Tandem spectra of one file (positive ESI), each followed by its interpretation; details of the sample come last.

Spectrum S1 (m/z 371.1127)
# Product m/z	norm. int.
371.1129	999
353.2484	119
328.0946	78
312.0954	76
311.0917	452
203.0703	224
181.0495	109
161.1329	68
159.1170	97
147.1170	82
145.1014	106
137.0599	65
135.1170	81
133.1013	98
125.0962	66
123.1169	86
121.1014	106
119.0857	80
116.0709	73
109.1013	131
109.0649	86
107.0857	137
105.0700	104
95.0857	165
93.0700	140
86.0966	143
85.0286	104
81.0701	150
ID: Precursor loses C2H4O2 to 311.0917. Small ions: 161.1329 C12H17+, 159.1170 C12H15+, 147.1170 C11H15+, 145.1014 C11H13+, 137.0599 C8H9O2+, 135.1170 C10H15+, 133.1013 C10H13+, 125.0962 C8H13O+, 123.1169 C9H15+, 119.0857 C9H11+, 116.0709 C5H10NO2+, 109.1013 C8H13+, 109.0649 C7H9O+, 107.0857 C8H11+, 105.0700 C8H9+, 95.0857 C7H11+, 93.0700 C7H9+, 86.0966 C5H12N+, 85.0286 C4H5O2+, 81.0701 C6H9+. No formula scored well. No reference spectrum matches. tR 3.3 min.

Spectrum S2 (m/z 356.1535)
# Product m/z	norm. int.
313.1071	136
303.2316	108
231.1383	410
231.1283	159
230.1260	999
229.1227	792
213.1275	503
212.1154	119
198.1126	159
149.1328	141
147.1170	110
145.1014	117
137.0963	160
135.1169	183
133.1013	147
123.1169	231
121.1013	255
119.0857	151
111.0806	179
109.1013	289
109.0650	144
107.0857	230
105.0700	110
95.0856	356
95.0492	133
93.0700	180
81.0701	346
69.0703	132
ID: Small ions: 149.1328 C11H17+, 147.1170 C11H15+, 145.1014 C11H13+, 137.0963 C9H13O+, 135.1169 C10H15+, 133.1013 C10H13+, 123.1169 C9H15+, 119.0857 C9H11+, 111.0806 C7H11O+, 109.1013 C8H13+, 109.0650 C7H9O+, 107.0857 C8H11+, 105.0700 C8H9+, 95.0856 C7H11+, 95.0492 C6H7O+, 93.0700 C7H9+, 81.0701 C6H9+, 69.0703 C5H9+. No formula scored well. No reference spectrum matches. tR 3.1 min.

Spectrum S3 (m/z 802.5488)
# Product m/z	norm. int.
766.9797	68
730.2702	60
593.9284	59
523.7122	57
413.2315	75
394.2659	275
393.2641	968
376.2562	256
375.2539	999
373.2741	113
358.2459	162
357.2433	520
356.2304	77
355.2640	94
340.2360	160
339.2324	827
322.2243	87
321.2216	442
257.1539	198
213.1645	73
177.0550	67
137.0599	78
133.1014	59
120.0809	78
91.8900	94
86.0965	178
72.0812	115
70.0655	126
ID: C46H76NO10+; most likely C23H36O5 as [2M+NH4]+. No structure assigned. Another ion of the same compound would help confirm this. tR 3.6 min.
Annotated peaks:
- 393.2641: C23H37O5+
- 375.2539: C23H35O4+
- 373.2741: C24H37O3+
- 357.2433: C23H33O3+
- 355.2640: C24H35O2+
- 339.2324: C23H31O2+
- 321.2216: C23H29O+
- 257.1539: C17H21O2+
- 213.1645: C16H21+
- 177.0550: C10H9O3+
- 137.0599: C8H9O2+
- 133.1014: C10H13+
- 120.0809: C8H10N+
- 86.0965: C5H12N+
- 72.0812: C4H10N+
- 70.0655: C4H8N+

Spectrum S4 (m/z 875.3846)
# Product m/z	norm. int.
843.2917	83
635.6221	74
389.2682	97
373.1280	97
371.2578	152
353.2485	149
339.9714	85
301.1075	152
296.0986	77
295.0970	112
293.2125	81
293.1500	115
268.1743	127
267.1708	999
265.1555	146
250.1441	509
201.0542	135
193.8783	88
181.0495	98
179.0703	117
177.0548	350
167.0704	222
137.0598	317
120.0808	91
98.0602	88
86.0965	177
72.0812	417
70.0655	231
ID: Small ions: 120.0808 C8H10N+, 98.0602 C5H8NO+, 86.0965 C5H12N+, 72.0812 C4H10N+, 70.0655 C4H8N+. No formula scored well. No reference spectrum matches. tR 3.3 min.

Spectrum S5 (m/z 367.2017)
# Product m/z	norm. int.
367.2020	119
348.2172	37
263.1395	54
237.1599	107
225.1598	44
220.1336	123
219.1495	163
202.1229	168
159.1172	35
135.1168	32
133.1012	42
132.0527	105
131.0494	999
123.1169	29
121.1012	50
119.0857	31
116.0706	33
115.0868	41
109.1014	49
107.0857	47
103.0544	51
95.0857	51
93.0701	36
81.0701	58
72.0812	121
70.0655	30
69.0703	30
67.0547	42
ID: C22H27N2O3+; most likely C22H26N2O3 as [M+H]+. No structure assigned. tR 3.6 min.
Possible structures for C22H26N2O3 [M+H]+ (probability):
- O=C(C=Cc1ccccc1)NCCCCNC(=O)CCc1ccc(O)cc1 (in silico): 0.13
- O=C(C=Cc1ccccc1)NCCCCNC(=O)C(O)Cc1ccccc1 (in silico): 0.05
- other: 0.82
Annotated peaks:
- 367.2020: precursor
- 263.1395: C14H19N2O3+
- 237.1599: C13H21N2O2+
- 225.1598: C12H21N2O2+
- 220.1336: C13H18NO2+
- 219.1495: C13H19N2O+
- 202.1229: C13H16NO+
- 133.1012: C10H13+
- 131.0494: C9H7O+
- 115.0868: C5H11N2O+
- 109.1014: C8H13+
- 107.0857: C8H11+
- 103.0544: C8H7+
- 95.0857: C7H11+
- 81.0701: C6H9+
- 72.0812: C4H10N+
- 67.0547: C5H7+

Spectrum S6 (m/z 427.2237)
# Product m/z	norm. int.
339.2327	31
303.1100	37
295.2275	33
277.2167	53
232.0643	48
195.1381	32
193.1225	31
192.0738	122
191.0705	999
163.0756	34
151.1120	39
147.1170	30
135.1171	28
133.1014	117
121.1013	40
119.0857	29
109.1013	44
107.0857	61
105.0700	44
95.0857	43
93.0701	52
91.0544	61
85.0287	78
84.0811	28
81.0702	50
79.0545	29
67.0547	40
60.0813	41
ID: Tentative composition C24H31N2O5+. tR 3.4 min.
Annotated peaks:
- 191.0705: C11H11O3+
- 133.1014: C10H13+
- 109.1013: C8H13+
- 107.0857: C8H11+
- 105.0700: C8H9+
- 95.0857: C7H11+
- 93.0701: C7H9+
- 91.0544: C7H7+
- 85.0287: C4H5O2+
- 81.0702: C6H9+
- 60.0813: C3H10N+

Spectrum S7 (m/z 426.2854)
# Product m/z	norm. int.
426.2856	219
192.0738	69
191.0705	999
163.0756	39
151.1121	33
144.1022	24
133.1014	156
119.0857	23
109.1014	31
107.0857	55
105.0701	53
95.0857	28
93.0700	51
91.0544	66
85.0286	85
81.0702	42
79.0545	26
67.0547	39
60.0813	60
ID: Tentative composition C23H40NO6+. tR 3.4 min.
Annotated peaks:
- 426.2856: precursor
- 191.0705: C11H11O3+
- 133.1014: C10H13+
- 107.0857: C8H11+
- 105.0701: C8H9+
- 93.0700: C7H9+
- 91.0544: C7H7+
- 85.0286: C4H5O2+
- 81.0702: C6H9+
- 60.0813: C3H10N+

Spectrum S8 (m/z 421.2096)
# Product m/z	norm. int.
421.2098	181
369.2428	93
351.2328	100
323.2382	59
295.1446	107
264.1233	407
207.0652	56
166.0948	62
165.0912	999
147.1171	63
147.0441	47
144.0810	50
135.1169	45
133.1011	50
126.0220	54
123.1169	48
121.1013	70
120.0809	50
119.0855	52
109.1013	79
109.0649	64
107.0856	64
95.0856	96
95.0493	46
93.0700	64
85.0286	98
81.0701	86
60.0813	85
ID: Small ions: 165.0912 C10H13O2+, 147.1171 C11H15+, 144.0810 C10H10N+, 133.1011 C10H13+, 120.0809 C8H10N+, 119.0855 C9H11+, 109.1013 C8H13+, 109.0649 C7H9O+, 107.0856 C8H11+, 95.0856 C7H11+, 93.0700 C7H9+, 85.0286 C4H5O2+, 81.0701 C6H9+, 60.0813 C3H10N+. No formula scored well. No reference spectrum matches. tR 3.2 min.

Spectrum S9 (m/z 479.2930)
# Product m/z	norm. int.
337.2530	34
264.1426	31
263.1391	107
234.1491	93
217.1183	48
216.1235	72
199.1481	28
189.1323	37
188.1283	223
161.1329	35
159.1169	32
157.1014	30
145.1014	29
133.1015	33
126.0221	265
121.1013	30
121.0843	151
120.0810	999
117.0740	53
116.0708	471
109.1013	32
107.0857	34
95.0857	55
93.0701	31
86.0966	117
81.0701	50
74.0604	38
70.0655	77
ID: Small ions: 120.0810 C8H10N+, 116.0708 C5H10NO2+, 95.0857 C7H11+, 86.0966 C5H12N+, 81.0701 C6H9+, 70.0655 C4H8N+. Ranked ion formulas (unconfirmed): C26H43N2O4S+ (88% of fragment height). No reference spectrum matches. tR 3.2 min.

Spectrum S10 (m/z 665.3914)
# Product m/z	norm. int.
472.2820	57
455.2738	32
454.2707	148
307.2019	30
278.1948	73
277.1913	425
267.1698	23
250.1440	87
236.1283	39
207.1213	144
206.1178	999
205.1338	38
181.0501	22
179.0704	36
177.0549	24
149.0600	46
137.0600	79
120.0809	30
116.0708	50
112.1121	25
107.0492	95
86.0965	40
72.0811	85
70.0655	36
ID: Small ions: 137.0600 C8H9O2+, 116.0708 C5H10NO2+, 107.0492 C7H7O+, 72.0811 C4H10N+. Ranked ion formulas (unconfirmed): C37H53N4O7+ (100% of fragment height). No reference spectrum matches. tR 3.3 min.

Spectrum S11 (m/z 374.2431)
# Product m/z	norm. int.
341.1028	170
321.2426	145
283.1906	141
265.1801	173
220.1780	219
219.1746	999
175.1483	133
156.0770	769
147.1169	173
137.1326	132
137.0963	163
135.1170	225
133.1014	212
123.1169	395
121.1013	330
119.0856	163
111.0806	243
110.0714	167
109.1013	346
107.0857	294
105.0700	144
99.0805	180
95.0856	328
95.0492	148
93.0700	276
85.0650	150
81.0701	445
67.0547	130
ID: Small ions: 156.0770 C6H10N3O2+, 147.1169 C11H15+, 137.1326 C10H17+, 137.0963 C9H13O+, 135.1170 C10H15+, 133.1014 C10H13+, 123.1169 C9H15+, 119.0856 C9H11+, 111.0806 C7H11O+, 110.0714 C5H8N3+, 109.1013 C8H13+, 107.0857 C8H11+, 105.0700 C8H9+, 99.0805 C6H11O+, 95.0856 C7H11+, 95.0492 C6H7O+, 93.0700 C7H9+, 85.0650 C5H9O+, 81.0701 C6H9+, 67.0547 C5H7+. No formula scored well. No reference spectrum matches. tR 3.2 min.

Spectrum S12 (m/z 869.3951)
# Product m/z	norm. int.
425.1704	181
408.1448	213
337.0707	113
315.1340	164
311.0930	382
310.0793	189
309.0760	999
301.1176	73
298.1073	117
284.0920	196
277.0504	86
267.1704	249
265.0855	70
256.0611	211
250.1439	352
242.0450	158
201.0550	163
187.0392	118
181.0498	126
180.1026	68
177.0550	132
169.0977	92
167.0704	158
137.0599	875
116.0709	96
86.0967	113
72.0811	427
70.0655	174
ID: Small ions: 169.0977 C8H13N2O2+, 137.0599 C8H9O2+, 116.0709 C5H10NO2+, 86.0967 C5H12N+, 72.0811 C4H10N+, 70.0655 C4H8N+. No formula scored well. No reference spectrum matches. tR 3.2 min.

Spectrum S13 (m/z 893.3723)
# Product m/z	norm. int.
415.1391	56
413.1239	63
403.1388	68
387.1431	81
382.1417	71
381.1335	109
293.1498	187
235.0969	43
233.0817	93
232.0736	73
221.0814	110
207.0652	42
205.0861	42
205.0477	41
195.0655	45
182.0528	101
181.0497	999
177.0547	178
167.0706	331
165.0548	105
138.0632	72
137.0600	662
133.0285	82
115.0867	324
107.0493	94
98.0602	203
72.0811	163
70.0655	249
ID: Small ions: 167.0706 C9H11O3+, 137.0600 C8H9O2+, 115.0867 C5H11N2O+, 107.0493 C7H7O+, 98.0602 C5H8NO+, 72.0811 C4H10N+, 70.0655 C4H8N+. No formula scored well. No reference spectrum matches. tR 3.5 min.

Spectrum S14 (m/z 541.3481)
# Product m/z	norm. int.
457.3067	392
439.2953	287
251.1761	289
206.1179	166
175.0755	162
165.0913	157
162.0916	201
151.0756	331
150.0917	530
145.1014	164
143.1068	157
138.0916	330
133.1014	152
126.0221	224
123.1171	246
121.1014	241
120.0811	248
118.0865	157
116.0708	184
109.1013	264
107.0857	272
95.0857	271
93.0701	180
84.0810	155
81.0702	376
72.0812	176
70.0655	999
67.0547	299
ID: Small ions: 165.0913 C10H13O2+, 151.0756 C9H11O2+, 150.0917 C9H12NO+, 145.1014 C11H13+, 143.1068 C8H15O2+, 138.0916 C8H12NO+, 133.1014 C10H13+, 123.1171 C9H15+, 120.0811 C8H10N+, 118.0865 C5H12NO2+, 116.0708 C5H10NO2+, 109.1013 C8H13+, 107.0857 C8H11+, 95.0857 C7H11+, 93.0701 C7H9+, 84.0810 C5H10N+, 81.0702 C6H9+, 72.0812 C4H10N+, 70.0655 C4H8N+, 67.0547 C5H7+. Ranked ion formulas (unconfirmed): C28H49N2O8+ (96% of fragment height). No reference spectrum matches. tR 3.7 min.

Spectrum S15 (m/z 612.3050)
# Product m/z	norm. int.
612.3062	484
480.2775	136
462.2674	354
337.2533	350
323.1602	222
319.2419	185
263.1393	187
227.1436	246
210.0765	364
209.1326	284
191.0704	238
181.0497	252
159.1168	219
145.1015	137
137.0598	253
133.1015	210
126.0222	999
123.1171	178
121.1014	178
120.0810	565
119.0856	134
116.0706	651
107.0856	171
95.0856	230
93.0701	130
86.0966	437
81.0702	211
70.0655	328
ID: Small ions: 159.1168 C12H15+, 145.1015 C11H13+, 133.1015 C10H13+, 123.1171 C9H15+, 120.0810 C8H10N+, 119.0856 C9H11+, 116.0706 C5H10NO2+, 107.0856 C8H11+, 95.0856 C7H11+, 93.0701 C7H9+, 86.0966 C5H12N+, 81.0702 C6H9+, 70.0655 C4H8N+. Ranked ion formulas (unconfirmed): C27H50NO12S+ (92% of fragment height). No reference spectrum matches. tR 3.4 min.

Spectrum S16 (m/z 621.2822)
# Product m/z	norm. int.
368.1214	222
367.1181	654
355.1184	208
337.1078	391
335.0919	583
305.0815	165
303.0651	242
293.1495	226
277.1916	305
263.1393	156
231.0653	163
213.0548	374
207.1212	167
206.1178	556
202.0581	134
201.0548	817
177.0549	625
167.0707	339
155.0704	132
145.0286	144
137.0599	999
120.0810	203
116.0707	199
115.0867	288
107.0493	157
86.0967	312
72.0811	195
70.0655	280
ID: Small ions: 167.0707 C9H11O3+, 155.0704 C8H11O3+, 137.0599 C8H9O2+, 120.0810 C8H10N+, 116.0707 C5H10NO2+, 115.0867 C5H11N2O+, 107.0493 C7H7O+, 86.0967 C5H12N+, 72.0811 C4H10N+, 70.0655 C4H8N+. No formula scored well. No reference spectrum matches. tR 3.4 min.

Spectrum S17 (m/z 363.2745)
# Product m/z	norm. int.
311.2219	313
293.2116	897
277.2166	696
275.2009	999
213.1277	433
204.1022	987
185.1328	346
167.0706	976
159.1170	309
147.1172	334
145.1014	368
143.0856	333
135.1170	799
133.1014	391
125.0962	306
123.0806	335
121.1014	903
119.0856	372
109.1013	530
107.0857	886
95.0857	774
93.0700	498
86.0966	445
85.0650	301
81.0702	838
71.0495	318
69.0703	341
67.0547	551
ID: Small ions: 159.1170 C12H15+, 147.1172 C11H15+, 145.1014 C11H13+, 143.0856 C11H11+, 135.1170 C10H15+, 133.1014 C10H13+, 125.0962 C8H13O+, 123.0806 C8H11O+, 119.0856 C9H11+, 109.1013 C8H13+, 107.0857 C8H11+, 95.0857 C7H11+, 93.0700 C7H9+, 86.0966 C5H12N+, 85.0650 C5H9O+, 81.0702 C6H9+, 71.0495 C4H7O+, 69.0703 C5H9+, 67.0547 C5H7+. No formula scored well. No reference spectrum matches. tR 3.5 min.

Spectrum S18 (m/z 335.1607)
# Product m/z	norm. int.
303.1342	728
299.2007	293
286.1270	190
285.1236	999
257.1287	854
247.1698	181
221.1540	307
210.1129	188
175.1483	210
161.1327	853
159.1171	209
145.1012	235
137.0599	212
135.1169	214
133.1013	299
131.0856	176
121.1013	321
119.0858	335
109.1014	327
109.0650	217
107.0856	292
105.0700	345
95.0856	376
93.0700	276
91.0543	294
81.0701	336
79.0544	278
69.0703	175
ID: C17H23N2O5+; most likely C17H22N2O5 as [M+H]+. No structure assigned. A better scan would help confirm this. tR 3.1 min.
Annotated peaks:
- 303.1342: C16H19N2O4+ (CH4O lost)
- 285.1236: C16H17N2O3+ (CH6O2 lost)
- 257.1287: C15H17N2O2+ (C2H6O3 lost)
- 247.1698: C16H23O2+ (CN2O3 lost)
- 221.1540: C14H21O2+
- 210.1129: C11H16NO3+
- 175.1483: C13H19+
- 161.1327: C12H17+
- 159.1171: C12H15+
- 145.1012: C11H13+
- 137.0599: C8H9O2+
- 135.1169: C10H15+
- 133.1013: C10H13+
- 131.0856: C10H11+
- 119.0858: C9H11+
- 109.1014: C8H13+
- 109.0650: C7H9O+
- 107.0856: C8H11+
- 105.0700: C8H9+
- 95.0856: C7H11+
- 93.0700: C7H9+
- 91.0543: C7H7+
- 81.0701: C6H9+
- 79.0544: C6H7+
- 69.0703: C5H9+

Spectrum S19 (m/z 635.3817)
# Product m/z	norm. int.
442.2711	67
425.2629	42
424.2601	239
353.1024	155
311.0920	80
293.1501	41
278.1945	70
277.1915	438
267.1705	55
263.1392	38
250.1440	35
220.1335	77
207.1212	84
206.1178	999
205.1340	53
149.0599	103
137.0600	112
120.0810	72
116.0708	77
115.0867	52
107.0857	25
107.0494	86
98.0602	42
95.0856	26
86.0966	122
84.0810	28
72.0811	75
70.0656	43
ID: Small ions: 137.0600 C8H9O2+, 120.0810 C8H10N+, 116.0708 C5H10NO2+, 115.0867 C5H11N2O+, 107.0494 C7H7O+, 86.0966 C5H12N+, 72.0811 C4H10N+. No formula scored well. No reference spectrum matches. tR 3.4 min.

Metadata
Organism or sample type: Mus musculus
Acquired on: Q Exactive
Preparation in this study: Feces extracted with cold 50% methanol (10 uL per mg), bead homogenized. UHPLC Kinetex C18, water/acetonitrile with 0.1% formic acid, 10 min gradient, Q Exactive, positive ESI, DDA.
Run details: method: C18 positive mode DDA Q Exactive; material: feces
Title: Maternal Infant Mouse Antibiotics
